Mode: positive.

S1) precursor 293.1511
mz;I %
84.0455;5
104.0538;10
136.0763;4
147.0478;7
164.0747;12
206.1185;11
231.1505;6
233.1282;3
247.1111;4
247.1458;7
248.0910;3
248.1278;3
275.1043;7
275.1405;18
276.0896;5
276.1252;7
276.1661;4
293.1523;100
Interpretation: Best ion formula, uncertain: C15H21N2O4+. It comes off at 3.3 min.
Peak assignments: 293.1523 precursor | 276.1252 C15H18NO4+ (NH3 lost) | 275.1405 C15H19N2O3+ (H2O lost) | 247.1458 C14H19N2O2+ (CH2O2 lost) | 231.1505 C14H19N2O+ (CH2O3 lost) | 206.1185 C12H16NO2+ (C3H5NO2 lost) | 136.0763 C8H10NO+ | 84.0455 C4H6NO+

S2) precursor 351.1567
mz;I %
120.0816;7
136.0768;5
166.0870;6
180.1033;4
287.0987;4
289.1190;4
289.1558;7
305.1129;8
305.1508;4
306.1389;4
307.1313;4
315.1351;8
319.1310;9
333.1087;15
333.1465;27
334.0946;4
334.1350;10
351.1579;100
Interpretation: Best ion formula, uncertain: C17H23N2O6+. It comes off at 3.3 min.
Peak assignments: 351.1579 precursor | 333.1465 C17H21N2O5+ (H2O lost) | 319.1310 C16H19N2O5+ (CH4O lost) | 315.1351 C17H19N2O4+ (2 H2O lost) | 307.1313 C15H19N2O5+ (C2H4O lost) | 305.1508 C16H21N2O4+ (CH2O2 lost) | 289.1558 C16H21N2O3+ (CH2O3 lost) | 289.1190 C15H17N2O4+ (C2H6O2 lost) | 180.1033 C10H14NO2+ | 166.0870 C9H12NO2+ | 136.0768 C8H10NO+ | 120.0816 C8H10N+

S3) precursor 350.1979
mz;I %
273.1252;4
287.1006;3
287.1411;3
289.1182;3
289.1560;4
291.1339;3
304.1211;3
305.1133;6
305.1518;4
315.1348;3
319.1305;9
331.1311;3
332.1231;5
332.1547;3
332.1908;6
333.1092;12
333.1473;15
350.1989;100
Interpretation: Not annotated. It comes off at 3.4 min.

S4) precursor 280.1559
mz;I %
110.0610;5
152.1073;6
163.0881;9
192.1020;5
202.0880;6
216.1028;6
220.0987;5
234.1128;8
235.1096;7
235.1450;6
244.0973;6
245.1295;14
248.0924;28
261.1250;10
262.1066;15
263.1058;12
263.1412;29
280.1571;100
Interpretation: Best ion formula, uncertain: C15H22NO4+. This scan alone may not settle the call. It comes off at 3.3 min.

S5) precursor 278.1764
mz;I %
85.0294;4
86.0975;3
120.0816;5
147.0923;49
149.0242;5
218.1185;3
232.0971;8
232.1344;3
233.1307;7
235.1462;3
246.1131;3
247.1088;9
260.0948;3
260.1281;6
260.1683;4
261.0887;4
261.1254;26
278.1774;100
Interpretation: Best ion formula, uncertain: C16H24NO3+. It comes off at 3.5 min.

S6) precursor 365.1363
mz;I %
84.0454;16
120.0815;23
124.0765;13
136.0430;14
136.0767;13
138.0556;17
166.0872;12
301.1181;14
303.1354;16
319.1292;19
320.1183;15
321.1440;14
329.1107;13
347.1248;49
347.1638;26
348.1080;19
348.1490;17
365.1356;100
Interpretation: Best ion formula, uncertain: C17H21N2O7+. This scan alone may not settle the call. It comes off at 3.3 min.
Peak assignments: 365.1356 precursor | 347.1248 C17H19N2O6+ (H2O lost) | 319.1292 C16H19N2O5+ (CH2O2 lost) | 303.1354 C16H19N2O4+ (CH2O3 lost) | 301.1181 C13H19NO7+• | 166.0872 C9H12NO2+ | 138.0556 C7H8NO2+ | 136.0767 C8H10NO+ | 124.0765 C7H10NO+ | 120.0815 C8H10N+ | 84.0454 C4H6NO+

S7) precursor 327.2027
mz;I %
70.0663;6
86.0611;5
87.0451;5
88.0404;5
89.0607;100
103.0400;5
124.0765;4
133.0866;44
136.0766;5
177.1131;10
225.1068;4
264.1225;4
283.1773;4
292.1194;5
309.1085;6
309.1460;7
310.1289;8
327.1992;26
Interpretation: [M+H]+ of C14H30O8; a weak lead is heptaethylene glycol, OCCOCCOCCOCCOCCOCCOCCO or something close to it. This scan alone may not settle the call. It comes off at 3.5 min.
Candidates for C14H30O8 [M+H]+, with the chance of each: heptaethylene glycol, OCCOCCOCCOCCOCCOCCOCCO (13%) | something else (87%)
Peak assignments: 177.1131 C8H17O4+ | 103.0400 C4H7O3+ | 89.0607 C4H9O2+ | 87.0451 C4H7O2+

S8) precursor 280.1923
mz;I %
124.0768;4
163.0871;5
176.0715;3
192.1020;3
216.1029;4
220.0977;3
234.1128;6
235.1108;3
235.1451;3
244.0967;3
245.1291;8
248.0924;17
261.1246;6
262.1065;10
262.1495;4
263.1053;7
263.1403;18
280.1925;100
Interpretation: Fragments with one fitting formula: 124.0768 C7H10NO+. It comes off at 3.3 min.

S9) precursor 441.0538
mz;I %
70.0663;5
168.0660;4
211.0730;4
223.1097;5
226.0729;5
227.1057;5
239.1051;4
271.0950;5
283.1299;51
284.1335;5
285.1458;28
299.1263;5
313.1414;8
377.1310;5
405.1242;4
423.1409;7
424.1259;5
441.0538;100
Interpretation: Fragments with one fitting formula: 70.0663 C4H8N+. It comes off at 3.4 min.

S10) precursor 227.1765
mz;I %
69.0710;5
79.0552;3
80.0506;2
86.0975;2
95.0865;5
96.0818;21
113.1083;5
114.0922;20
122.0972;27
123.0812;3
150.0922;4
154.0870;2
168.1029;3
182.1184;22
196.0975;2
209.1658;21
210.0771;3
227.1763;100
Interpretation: Best ion formula, uncertain: C12H23N2O2+. This scan alone may not settle the call. It comes off at 3.3 min.
Peak assignments: 227.1763 precursor | 209.1658 C12H21N2O+ (H2O lost) | 182.1184 C10H16NO2+ (C2H7N lost) | 168.1029 C9H14NO2+ (C3H9N lost) | 154.0870 C8H12NO2+ (C4H11N lost) | 150.0922 C9H12NO+ (C3H11NO lost) | 122.0972 C8H12N+ | 114.0922 C6H12NO+ | 113.1083 C6H13N2+ | 96.0818 C6H10N+ | 95.0865 C7H11+ | 86.0975 C5H12N+ | 80.0506 C5H6N+ | 79.0552 C6H7+ | 69.0710 C5H9+

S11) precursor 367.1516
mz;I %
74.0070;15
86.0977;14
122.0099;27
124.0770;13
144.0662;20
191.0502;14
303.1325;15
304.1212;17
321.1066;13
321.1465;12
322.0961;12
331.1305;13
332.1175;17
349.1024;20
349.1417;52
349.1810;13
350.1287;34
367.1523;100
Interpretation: Composition C17H23N2O7+; not identified further. This scan alone may not settle the call. It comes off at 3.4 min.
Peak assignments: 367.1523 precursor | 349.1417 C17H21N2O6+ (H2O lost) | 331.1305 C17H19N2O5+ (2 H2O lost) | 321.1465 C16H21N2O5+ (CH2O2 lost) | 304.1212 C16H18NO5+ (CH5NO2 lost) | 303.1325 C13H21NO7+• | 144.0662 C6H10NO3+ | 124.0770 C7H10NO+ | 122.0099 C2H4NO5+ | 86.0977 C5H12N+

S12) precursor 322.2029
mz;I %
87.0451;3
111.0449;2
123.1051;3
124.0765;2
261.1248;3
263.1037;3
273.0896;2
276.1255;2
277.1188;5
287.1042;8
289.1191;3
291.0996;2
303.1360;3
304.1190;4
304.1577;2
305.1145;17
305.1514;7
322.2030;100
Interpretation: Best ion formula, uncertain: C18H28NO4+. It comes off at 3.2 min.

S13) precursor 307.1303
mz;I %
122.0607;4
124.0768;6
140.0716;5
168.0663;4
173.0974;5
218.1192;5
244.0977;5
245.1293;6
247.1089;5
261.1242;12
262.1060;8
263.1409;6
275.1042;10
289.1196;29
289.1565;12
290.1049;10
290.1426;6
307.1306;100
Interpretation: Best ion formula, uncertain: C15H19N2O5+. It comes off at 3.5 min.
Peak assignments: 307.1306 precursor | 290.1049 C15H16NO5+ (NH3 lost) | 289.1196 C15H17N2O4+ (H2O lost) | 275.1042 C14H15N2O4+ (CH4O lost) | 263.1409 C14H19N2O3+ (CO2 lost) | 261.1242 C14H17N2O3+ (CH2O2 lost) | 247.1089 C13H15N2O3+ (C2H4O2 lost) | 245.1293 C14H17N2O2+ (CH2O3 lost) | 244.0977 C14H14NO3+ (CH5NO2 lost) | 218.1192 C13H16NO2+ (C2H3NO3 lost) | 173.0974 C12H13O+ | 168.0663 C8H10NO3+ | 140.0716 C7H10NO2+ | 124.0768 C7H10NO+ | 122.0607 C7H8NO+

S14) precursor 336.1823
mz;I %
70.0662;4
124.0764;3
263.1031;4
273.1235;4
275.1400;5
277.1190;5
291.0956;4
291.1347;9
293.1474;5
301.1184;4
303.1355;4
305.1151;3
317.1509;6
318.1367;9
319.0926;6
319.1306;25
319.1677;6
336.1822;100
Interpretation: Best ion formula, uncertain: C19H22N5O+. This spectrum alone may not be enough to confirm it. It comes off at 3.2 min.

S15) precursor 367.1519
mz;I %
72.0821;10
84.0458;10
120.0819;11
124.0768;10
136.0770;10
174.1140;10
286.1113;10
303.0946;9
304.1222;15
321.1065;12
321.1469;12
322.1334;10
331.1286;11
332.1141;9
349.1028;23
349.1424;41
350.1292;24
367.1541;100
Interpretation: Ion C17H23N2O7+, likely [M+H]+ of C17H22N2O7; structure open. It comes off at 3.2 min.
Peak assignments: 367.1541 precursor | 349.1424 C17H21N2O6+ (H2O lost) | 332.1141 C17H18NO6+ (H2O + NH3 lost) | 321.1469 C16H21N2O5+ (CH2O2 lost) | 174.1140 C8H16NO3+ | 136.0770 C8H10NO+ | 124.0768 C7H10NO+ | 120.0819 C8H10N+ | 84.0458 C4H6NO+ | 72.0821 C4H10N+

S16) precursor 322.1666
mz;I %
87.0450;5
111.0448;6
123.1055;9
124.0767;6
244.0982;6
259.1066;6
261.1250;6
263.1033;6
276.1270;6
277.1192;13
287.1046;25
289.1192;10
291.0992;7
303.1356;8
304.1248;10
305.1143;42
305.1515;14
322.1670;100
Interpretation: Best ion formula, uncertain: C17H24NO5+. This spectrum alone may not be enough to confirm it. It comes off at 3.2 min.

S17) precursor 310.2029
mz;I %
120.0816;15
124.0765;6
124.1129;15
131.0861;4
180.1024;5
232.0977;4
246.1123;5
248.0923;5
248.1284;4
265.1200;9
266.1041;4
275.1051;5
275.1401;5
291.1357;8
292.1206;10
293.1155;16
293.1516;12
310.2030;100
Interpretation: Fragments with one fitting formula: 131.0861 C10H11+, 124.1129 C8H14N+, 124.0765 C7H10NO+, 120.0816 C8H10N+. It comes off at 3.2 min.

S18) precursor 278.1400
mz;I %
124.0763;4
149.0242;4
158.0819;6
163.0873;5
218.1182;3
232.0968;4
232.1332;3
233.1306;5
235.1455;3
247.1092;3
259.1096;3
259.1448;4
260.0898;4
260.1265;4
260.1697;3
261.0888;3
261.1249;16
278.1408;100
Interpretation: Best ion formula, uncertain: C15H20NO4+. It comes off at 3.3 min.

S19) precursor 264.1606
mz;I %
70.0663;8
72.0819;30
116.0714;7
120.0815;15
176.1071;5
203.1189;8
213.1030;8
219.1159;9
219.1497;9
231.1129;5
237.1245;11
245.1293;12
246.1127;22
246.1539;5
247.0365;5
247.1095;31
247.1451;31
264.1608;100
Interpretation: Ion C15H22NO3+, likely [M+H]+ of C15H21NO3; structure open. It comes off at 3.4 min.

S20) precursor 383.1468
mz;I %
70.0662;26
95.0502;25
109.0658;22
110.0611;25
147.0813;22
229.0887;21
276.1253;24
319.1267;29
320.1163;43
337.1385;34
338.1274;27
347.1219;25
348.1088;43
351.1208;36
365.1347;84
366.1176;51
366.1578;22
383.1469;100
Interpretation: Best ion formula, uncertain: C17H23N2O8+. This scan alone may not settle the call. It comes off at 3.5 min.
Peak assignments: 383.1469 precursor | 365.1347 C17H21N2O7+ (H2O lost) | 351.1208 C16H19N2O7+ (CH4O lost) | 348.1088 C17H18NO7+ (H2O + NH3 lost) | 320.1163 C16H18NO6+ (CH5NO2 lost) | 319.1267 C13H21NO8+• | 276.1253 C15H18NO4+ | 147.0813 C10H11O+ | 110.0611 C6H8NO+ | 109.0658 C7H9O+ | 95.0502 C6H7O+ | 70.0662 C4H8N+

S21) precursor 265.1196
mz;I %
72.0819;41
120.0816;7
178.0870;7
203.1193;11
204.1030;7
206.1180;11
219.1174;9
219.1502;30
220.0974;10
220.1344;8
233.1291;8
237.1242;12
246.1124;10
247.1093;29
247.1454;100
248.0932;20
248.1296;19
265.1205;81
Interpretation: Composition C13H17N2O4+; not identified further. May be an in-source fragment. It comes off at 3.5 min.

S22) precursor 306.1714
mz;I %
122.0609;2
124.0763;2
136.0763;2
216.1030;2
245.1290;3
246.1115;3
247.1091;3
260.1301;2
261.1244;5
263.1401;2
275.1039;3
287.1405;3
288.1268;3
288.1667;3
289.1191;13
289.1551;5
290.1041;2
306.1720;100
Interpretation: Best ion formula, uncertain: C17H24NO4+. It comes off at 3.5 min.

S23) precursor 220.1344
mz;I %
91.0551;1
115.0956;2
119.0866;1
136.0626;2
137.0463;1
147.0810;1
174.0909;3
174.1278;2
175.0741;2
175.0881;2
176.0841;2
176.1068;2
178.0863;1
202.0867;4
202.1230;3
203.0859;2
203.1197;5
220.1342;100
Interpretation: Ion C13H18NO2+, likely [M+H]+ of C13H17NO2; structure open. It comes off at 3.2 min.

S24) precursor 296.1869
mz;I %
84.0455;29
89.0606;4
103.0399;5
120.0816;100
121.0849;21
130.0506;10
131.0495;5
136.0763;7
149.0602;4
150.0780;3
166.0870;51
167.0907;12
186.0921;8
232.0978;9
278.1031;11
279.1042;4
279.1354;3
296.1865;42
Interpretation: Best ion formula, uncertain: C16H26NO4+. It comes off at 3.5 min.
Peak assignments: 296.1865 precursor | 166.0870 C9H12NO2+ | 136.0763 C8H10NO+ | 131.0495 C9H7O+ | 130.0506 C5H8NO3+ | 120.0816 C8H10N+ | 103.0399 C4H7O3+ | 84.0455 C4H6NO+

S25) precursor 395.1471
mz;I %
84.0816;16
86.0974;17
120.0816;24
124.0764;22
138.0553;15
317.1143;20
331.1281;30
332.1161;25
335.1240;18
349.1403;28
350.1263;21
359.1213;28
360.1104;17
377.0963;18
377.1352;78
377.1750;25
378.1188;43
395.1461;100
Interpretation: Best ion formula, uncertain: C18H23N2O8+. This scan alone may not settle the call. It comes off at 3.4 min.
Peak assignments: 395.1461 precursor | 378.1188 C18H20NO8+ (NH3 lost) | 377.1352 C18H21N2O7+ (H2O lost) | 360.1104 C18H18NO7+ (H2O + NH3 lost) | 350.1263 C17H20NO7+ (CH3NO lost) | 349.1403 C17H21N2O6+ (CH2O2 lost) | 332.1161 C17H18NO6+ (CH5NO2 lost) | 331.1281 C14H21NO8+• | 317.1143 C16H17N2O5+ (C2H6O3 lost) | 138.0553 C7H8NO2+ | 124.0764 C7H10NO+ | 120.0816 C8H10N+ | 86.0974 C5H12N+ | 84.0816 C5H10N+

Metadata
Listed for the study as a whole: Synechococcus, environmental samples
Acquired on: Q Exactive
Method: Pos mode, MS2
Project: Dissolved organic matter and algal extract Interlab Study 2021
